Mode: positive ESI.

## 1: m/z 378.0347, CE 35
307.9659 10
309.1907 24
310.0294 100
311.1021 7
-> Likely inorganic or metal-containing ion. This scan alone may not settle the call. Confidence 0.78. It comes off at 37.2 min.

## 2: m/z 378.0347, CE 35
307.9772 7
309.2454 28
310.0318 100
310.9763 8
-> Likely inorganic or metal-containing ion. This scan alone may not settle the call. Confidence 0.78. It comes off at 37.3 min.

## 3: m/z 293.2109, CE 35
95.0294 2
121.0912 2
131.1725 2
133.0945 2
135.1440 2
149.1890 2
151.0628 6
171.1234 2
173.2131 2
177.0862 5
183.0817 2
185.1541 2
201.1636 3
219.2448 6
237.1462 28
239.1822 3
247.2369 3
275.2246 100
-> Composition C18H29O3+; not identified further. This ion alone may not settle the call. Some main peaks are unassigned, so the spectrum may be mixed. It comes off at 37.3 min.

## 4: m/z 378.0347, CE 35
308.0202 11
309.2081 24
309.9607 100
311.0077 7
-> Likely inorganic or metal-containing ion. This scan alone may not settle the call. Confidence 0.78. It comes off at 37.3 min.

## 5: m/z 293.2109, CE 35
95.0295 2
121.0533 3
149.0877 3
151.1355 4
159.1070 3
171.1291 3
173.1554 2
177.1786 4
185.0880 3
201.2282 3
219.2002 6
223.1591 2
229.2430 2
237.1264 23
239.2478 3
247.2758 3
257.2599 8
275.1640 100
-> Composition C18H29O3+; not identified further. This ion alone may not settle the call. Some main peaks are unassigned, so the spectrum may be mixed. It comes off at 37.3 min.

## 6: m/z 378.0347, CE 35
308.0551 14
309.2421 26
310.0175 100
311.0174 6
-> Likely inorganic or metal-containing ion. This scan alone may not settle the call. Confidence 0.78. It comes off at 37.3 min.

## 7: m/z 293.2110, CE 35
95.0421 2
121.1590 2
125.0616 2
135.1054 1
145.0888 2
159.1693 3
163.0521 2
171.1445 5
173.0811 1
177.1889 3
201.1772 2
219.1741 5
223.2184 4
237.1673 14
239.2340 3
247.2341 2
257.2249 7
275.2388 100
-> Composition C18H29O3+; not identified further. This ion alone may not settle the call. Some main peaks are unassigned, so the spectrum may be mixed. It comes off at 37.3 min.

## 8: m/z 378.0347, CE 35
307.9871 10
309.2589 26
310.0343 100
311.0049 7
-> Likely inorganic or metal-containing ion. This scan alone may not settle the call. Confidence 0.78. It comes off at 37.4 min.

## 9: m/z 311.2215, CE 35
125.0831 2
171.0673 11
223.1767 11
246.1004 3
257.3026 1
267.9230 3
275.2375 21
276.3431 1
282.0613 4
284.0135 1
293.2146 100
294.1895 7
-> Composition C18H31O4+; not identified further. This scan alone may not settle the call. It comes off at 37.4 min.

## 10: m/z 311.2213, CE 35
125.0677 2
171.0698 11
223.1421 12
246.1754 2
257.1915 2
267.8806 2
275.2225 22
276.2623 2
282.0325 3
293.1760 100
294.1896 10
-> Composition C18H31O4+; not identified further. This scan alone may not settle the call. Some main peaks are unassigned, so the spectrum may be mixed. It comes off at 37.4 min.

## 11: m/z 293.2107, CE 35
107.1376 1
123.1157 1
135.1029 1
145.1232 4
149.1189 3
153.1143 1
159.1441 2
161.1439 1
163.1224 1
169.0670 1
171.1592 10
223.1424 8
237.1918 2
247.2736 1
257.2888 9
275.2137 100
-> Composition C18H29O3+; not identified further. This ion alone may not settle the call. Some main peaks are unassigned, so the spectrum may be mixed. It comes off at 37.4 min.

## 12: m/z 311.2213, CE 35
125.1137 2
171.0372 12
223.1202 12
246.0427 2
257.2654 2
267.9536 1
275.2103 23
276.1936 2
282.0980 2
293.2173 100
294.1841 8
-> Composition C18H31O4+; not identified further. This scan alone may not settle the call. Some main peaks are unassigned, so the spectrum may be mixed. It comes off at 37.4 min.

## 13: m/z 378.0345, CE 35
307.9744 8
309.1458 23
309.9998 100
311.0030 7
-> Likely inorganic or metal-containing ion. This scan alone may not settle the call. Confidence 0.78. It comes off at 37.4 min.

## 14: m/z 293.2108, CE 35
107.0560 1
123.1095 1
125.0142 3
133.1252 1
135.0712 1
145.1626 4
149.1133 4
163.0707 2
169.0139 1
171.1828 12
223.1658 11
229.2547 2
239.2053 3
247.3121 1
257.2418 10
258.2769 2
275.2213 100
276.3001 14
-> Composition C18H29O3+; not identified further. This ion alone may not settle the call. Some main peaks are unassigned, so the spectrum may be mixed. It comes off at 37.4 min.

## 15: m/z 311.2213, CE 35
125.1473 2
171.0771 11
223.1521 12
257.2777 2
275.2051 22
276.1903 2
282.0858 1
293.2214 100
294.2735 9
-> Composition C18H31O4+; not identified further. This scan alone may not settle the call. Some main peaks are unassigned, so the spectrum may be mixed. It comes off at 37.4 min.

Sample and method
Listed for the study as a whole: Jatropha curcas, blank sample
Instrument: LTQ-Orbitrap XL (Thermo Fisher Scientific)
This injection: dev stage: stage 1 (female flower-buds); isolate: KDRI2022_SE15_JC0001; organism: Jatropha curcas; tissue: fruit
Title: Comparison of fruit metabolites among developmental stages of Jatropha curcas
